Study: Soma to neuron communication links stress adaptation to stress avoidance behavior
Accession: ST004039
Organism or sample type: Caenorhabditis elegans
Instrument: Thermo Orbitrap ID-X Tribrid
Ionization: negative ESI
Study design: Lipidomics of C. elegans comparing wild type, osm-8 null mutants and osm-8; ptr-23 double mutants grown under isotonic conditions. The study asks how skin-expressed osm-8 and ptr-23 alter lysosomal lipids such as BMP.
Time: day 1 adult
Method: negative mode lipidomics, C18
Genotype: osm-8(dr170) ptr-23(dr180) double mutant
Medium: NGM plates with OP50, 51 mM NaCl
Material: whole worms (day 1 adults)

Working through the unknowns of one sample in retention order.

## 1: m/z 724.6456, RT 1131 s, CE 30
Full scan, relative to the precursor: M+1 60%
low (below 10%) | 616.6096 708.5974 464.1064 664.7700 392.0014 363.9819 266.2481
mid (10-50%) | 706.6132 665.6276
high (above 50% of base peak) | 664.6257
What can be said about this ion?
Tentative composition C44H86NO6-. (p = 0.71).
Assigned peaks: 664.6257 C42H82NO4-; 706.6132 C44H82O6-•

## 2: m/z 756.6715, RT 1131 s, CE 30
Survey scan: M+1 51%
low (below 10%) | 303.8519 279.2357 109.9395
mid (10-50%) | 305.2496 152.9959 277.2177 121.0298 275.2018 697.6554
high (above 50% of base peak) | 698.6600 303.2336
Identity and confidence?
Tentative composition C45H90NO7-. This scan alone may not settle the call.

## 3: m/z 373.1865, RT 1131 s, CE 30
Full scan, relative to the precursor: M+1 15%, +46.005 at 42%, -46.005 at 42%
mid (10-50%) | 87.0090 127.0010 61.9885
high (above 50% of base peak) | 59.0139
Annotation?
Tentative composition C18H29O8-. (p = 0.85).
Assigned peaks: 59.0139 C2H3O2-; 87.0090 C3H3O3-

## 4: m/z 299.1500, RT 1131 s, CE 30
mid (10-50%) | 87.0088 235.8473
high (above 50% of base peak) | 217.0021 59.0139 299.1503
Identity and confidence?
Ion formula C15H23O6-; adduct and structure open. This ion alone may not settle the call. The spectrum may be mixed.

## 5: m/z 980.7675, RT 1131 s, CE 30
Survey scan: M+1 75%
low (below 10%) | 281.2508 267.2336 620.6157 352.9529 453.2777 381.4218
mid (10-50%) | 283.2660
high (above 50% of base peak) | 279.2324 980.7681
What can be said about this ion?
Likely formula C57H108NO9P ([M-H]-, ion C57H107NO9P-). (p = 0.73).
Assigned peaks: 267.2336 C17H31O2-; 279.2324 C18H31O2-; 453.2777 C25H42O5P-; 620.6157 C44H78N-; 980.7681 precursor
Ranked candidates for C57H108NO9P [M-H]-: CCCCCC=CCC=CCCCCCCCC(=O)OC(COC(=O)CCCCCCCCCCCCCCCCC)COP(=O)(O)OCCNC(=O)CCCCCCCCCCCCCCC, p=5%; CCCCCC=CCC=CCCCCCCCC(=O)OCC(COP(=O)(O)OCCNC(=O)CCCCCCCCCCCCCCCCC)OC(=O)CCCCCCCCCCCCCCC, p=4%; CCCCCC=CCC=CCCCCCCCC(=O)OC(COC(=O)CCCCCCCCCCCCCCC)COP(=O)(O)OCCNC(=O)CCCCCCCCCCCCCCCCC, p=3%; other, p=88%

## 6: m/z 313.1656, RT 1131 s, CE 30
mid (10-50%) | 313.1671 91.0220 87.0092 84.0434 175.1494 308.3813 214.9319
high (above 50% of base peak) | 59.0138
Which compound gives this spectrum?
Tentative composition C16H25O6-. This scan alone may not settle the call. (p = 0.83) The spectrum may be mixed.
Assigned peaks: 59.0138 C2H3O2-; 87.0092 C3H3O3-; 175.1494 C13H19-; 313.1671 precursor

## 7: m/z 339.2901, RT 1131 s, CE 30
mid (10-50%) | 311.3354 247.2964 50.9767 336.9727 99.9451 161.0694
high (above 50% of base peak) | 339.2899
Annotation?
Tentative composition C21H39O3-. The spectrum may be mixed.

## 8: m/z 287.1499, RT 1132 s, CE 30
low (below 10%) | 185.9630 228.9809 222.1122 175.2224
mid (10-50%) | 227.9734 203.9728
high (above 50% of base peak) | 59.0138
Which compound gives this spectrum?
Tentative composition C14H23O6-. (p = 0.57) The spectrum may be mixed.
Assigned peaks: 59.0138 C2H3O2-

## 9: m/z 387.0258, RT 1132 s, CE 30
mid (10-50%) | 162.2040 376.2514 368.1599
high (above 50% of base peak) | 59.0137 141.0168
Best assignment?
Likely salt cluster ion: C10H15O10Na4-. This scan alone may not settle the call. (p = 0.81) The spectrum may be mixed.

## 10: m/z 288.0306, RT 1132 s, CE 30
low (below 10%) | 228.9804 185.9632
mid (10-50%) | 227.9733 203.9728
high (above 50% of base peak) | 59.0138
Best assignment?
Tentative formulas, best first: C7H15NO7PS- (82% of fragment height). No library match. The spectrum may be mixed.

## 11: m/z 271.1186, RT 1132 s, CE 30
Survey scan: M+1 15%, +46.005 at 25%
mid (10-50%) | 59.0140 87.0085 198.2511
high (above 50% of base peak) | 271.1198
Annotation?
Tentative composition C13H19O6-. (p = 0.83).
Assigned peaks: 59.0140 C2H3O2-; 87.0085 C3H3O3-; 271.1198 precursor

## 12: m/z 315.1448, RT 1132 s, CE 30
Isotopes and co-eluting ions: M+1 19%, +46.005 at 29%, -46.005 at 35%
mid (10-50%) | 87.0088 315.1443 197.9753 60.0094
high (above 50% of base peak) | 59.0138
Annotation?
Ion formula C15H23O7-; adduct and structure open. This scan alone may not settle the call. (p = 0.93).
Assigned peaks: 59.0138 C2H3O2-; 87.0088 C3H3O3-; 315.1443 precursor

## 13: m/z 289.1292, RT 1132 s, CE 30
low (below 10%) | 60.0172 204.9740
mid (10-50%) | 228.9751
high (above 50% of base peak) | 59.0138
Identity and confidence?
Tentative composition C13H21O7-. This scan alone may not settle the call. (p = 0.79) The spectrum may be mixed.
Assigned peaks: 59.0138 C2H3O2-

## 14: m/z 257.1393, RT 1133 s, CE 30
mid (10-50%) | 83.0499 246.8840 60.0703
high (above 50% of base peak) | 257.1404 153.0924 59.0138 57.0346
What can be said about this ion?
Tentative composition C13H21O5-. (p = 0.74) The spectrum may be mixed.
Assigned peaks: 57.0346 C3H5O-; 59.0138 C2H3O2-; 83.0499 C5H7O-; 153.0924 C9H13O2-; 257.1404 precursor

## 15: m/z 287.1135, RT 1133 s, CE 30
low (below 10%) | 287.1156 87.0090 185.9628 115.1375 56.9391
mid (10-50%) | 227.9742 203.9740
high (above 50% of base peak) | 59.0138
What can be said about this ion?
Tentative composition C13H19O7-. (p = 0.56) The spectrum may be mixed.
Assigned peaks: 59.0138 C2H3O2-; 87.0090 C3H3O3-; 287.1156 precursor

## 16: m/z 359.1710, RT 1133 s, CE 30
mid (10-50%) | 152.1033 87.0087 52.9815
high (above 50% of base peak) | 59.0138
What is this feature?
Tentative composition C17H27O8-. (p = 0.60) The spectrum may be mixed.
Assigned peaks: 59.0138 C2H3O2-; 87.0087 C3H3O3-

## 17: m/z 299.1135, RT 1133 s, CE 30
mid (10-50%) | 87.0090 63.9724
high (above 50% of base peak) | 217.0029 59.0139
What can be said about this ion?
Tentative composition C14H19O7-. This scan alone may not settle the call. The spectrum may be mixed.

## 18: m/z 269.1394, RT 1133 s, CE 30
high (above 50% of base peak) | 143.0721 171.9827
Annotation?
Tentative composition C14H21O5-. This scan alone may not settle the call. (p = 0.79) The spectrum may be mixed.
Assigned peaks: 143.0721 C7H11O3-

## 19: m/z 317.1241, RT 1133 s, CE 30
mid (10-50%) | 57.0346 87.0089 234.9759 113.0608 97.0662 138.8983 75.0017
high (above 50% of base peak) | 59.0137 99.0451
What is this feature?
Tentative composition C14H21O8-. (p = 0.57) The spectrum may be mixed.
Assigned peaks: 57.0346 C3H5O-; 59.0137 C2H3O2-; 87.0089 C3H3O3-; 97.0662 C6H9O-; 99.0451 C5H7O2-; 113.0608 C6H9O2-
